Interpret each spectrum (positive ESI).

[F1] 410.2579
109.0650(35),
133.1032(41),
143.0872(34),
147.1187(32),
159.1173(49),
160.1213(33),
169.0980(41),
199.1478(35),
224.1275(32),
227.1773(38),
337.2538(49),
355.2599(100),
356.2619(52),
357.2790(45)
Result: Low-mass fragments fit 159.1173 C12H15+. No formula scored well. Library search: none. Observed at 5.8 min.

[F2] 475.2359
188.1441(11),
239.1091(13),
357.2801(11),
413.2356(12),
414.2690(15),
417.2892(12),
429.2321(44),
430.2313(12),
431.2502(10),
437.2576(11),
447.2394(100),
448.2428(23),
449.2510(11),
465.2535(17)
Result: Mass differences fit CO to 447.2394, CH2O2 to 429.2321. Candidate ion formulas, none certain: C24H35N4O4S+ 0.09. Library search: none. Observed at 5.8 min.

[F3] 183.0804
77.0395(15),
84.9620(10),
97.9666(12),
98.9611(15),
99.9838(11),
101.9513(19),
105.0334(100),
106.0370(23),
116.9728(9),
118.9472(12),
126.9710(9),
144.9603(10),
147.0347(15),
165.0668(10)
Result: Tentatively Benzophenone, O=C(c1ccccc1)c1ccccc1 (C13H10O, [M+H]+). Observed at 5.9 min.

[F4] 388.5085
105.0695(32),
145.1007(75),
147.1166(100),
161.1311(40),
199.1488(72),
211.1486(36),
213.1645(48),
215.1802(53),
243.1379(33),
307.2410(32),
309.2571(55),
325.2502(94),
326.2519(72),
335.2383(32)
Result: Low-mass fragments fit 147.1166 C11H15+, 145.1007 C11H13+, 105.0695 C8H9+. No formula scored well. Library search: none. Observed at 6.0 min.

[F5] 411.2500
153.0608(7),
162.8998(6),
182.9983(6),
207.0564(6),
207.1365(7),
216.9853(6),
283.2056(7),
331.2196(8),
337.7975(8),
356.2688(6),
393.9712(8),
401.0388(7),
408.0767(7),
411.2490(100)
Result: Ion formula C24H36NaO4+; adduct and structure open. This ion alone may not settle the call. Observed at 6.0 min.

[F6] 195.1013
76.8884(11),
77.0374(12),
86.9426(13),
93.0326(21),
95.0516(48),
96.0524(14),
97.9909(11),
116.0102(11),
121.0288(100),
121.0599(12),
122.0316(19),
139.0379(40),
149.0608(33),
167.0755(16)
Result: C11H15O3+; most likely C11H14O3 as [M+H]+. No structure assigned. Confidence 0.81. Observed at 6.1 min.
Peak formulas, by exact mass: m/z 149.0608 C9H9O2+ loss of C2H6O; m/z 139.0379 C7H7O3+ loss of C4H8; m/z 121.0288 C7H5O2+ loss of C4H10O; m/z 93.0326 C6H5O+; m/z 77.0374 C6H5+
Ranked candidates for C11H14O3 [M+H]+: Butyl paraben, CCCCOC(=O)c1ccc(O)cc1: 0.07; butyl 6-oxocyclohexa-1,3-diene-1-carboxylate, CCCCOC(=O)C1=CC=CCC1=O: 0.05; Ethyl 4-ethoxybenzoate, CCOC(=O)c1ccc(OCC)cc1: 0.05; something else: 0.83

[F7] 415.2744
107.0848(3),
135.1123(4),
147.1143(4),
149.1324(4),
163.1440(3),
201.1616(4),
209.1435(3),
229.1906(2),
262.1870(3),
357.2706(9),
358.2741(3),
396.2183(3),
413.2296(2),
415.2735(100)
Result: Low-mass fragments fit 149.1324 C11H17+. No formula scored well. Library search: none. Observed at 6.2 min.

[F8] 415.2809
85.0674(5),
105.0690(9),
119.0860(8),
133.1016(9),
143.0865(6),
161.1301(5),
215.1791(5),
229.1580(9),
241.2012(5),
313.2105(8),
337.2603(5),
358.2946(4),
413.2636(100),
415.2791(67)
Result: C24H40NaO4+; most likely C24H40O4 as [M+Na]+. No structure assigned. Observed at 6.2 min.

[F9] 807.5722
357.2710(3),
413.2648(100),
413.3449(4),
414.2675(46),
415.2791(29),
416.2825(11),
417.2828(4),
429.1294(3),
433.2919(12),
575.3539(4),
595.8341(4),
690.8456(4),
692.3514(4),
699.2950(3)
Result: Ion formula C48H80NaO8+; adduct and structure open. This scan alone may not settle the call. Confidence 0.98. Observed at 6.2 min.
Peak formulas, by exact mass: m/z 415.2791 C24H40NaO4+
Ranked candidates for C24H40O4 [2M+Na]+: Deoxycholic acid, CC(CCC(=O)O)C1CCC2C3CCC4CC(O)CCC4(C)C3CC(O)C12C: 0.30; ChenoDeoxyCholic acid, CC(CCC(=O)O)C1CCC2C3C(O)CC4CC(O)CCC4(C)C3CCC12C: 0.11; something else: 0.59

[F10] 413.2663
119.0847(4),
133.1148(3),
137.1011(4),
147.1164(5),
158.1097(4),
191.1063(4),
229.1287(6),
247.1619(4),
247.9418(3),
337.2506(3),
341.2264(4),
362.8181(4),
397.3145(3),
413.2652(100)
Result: Tentative composition C24H38NaO4+. This scan alone may not settle the call. Observed at 6.3 min.

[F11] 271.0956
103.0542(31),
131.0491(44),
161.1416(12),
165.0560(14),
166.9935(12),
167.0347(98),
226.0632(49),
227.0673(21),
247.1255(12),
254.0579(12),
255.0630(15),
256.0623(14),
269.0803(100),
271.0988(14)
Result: Ion formula C16H15O4+; adduct and structure open. Observed at 6.5 min.

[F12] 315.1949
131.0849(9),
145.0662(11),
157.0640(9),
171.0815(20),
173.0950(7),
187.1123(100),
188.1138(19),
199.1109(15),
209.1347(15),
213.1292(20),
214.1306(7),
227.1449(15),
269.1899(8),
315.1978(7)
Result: Tentatively CC(C)c1ccc2c(c1)C(=O)CC1C(C)(C(=O)O)CCCC21C (C20H26O3, [M+H]+). Confidence 0.64. Observed at 6.6 min.
Peak formulas, by exact mass: m/z 315.1978 precursor; m/z 269.1899 C19H25O+ loss of CH2O2; m/z 199.1109 C14H15O+; m/z 187.1123 C13H15O+; m/z 173.0950 C12H13O+; m/z 171.0815 C12H11O+; m/z 157.0640 C11H9O+; m/z 131.0849 C10H11+
Ranked candidates for C20H26O3 [M+H]+: CC(C)c1ccc2c(c1)C(=O)CC1C(C)(C(=O)O)CCCC21C: 0.64; CC(C)c1ccc2c(c1)C(=O)CC1C(C)(C)CCCC21C(=O)O: 0.06; CC(C)c1ccc2c(c1)C(=O)CC1C(C)(OC=O)CCCC21C: 0.05; CC(C)c1ccc2c(c1)CC(=O)C1C(C)(C(=O)O)CCCC21C: 0.04; CC(C)c1ccc2c(c1)C(=O)CC1(C)C(C(=O)O)CCCC21C: 0.04; something else: 0.17

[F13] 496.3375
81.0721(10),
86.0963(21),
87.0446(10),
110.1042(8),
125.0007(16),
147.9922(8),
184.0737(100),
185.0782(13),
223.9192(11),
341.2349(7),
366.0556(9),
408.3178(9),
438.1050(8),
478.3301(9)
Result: Tentative composition C24H51NO7P+. Confidence 0.84. Observed at 6.7 min.
Peak formulas, by exact mass: m/z 478.3301 C24H49NO6P+ loss of H2O; m/z 184.0737 C5H15NO4P+; m/z 125.0007 C2H6O4P+; m/z 87.0446 C4H7O2+; m/z 86.0963 C5H12N+

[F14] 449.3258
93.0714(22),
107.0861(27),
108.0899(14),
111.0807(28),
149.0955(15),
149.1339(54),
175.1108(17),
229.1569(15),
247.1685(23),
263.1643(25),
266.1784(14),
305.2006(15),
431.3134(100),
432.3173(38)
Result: Tentative composition C27H45O5+. Observed at 6.7 min.

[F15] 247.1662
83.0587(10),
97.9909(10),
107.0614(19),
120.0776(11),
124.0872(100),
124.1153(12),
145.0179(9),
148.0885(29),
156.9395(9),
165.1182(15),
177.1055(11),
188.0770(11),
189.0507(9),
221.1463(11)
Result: Tentative composition C12H19N6+. Confidence 0.73. Observed at 7.9 min.
Peak formulas, by exact mass: m/z 124.0872 C6H10N3+; m/z 107.0614 C6H7N2+

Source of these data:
Organisms in the study include: Homo sapiens, Rattus norvegicus
Acquired on: maXis
Preparation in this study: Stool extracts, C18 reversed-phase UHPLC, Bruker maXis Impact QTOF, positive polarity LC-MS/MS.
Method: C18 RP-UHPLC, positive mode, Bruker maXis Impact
Material: stool
Title: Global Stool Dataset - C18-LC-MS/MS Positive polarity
Keywords: Stool
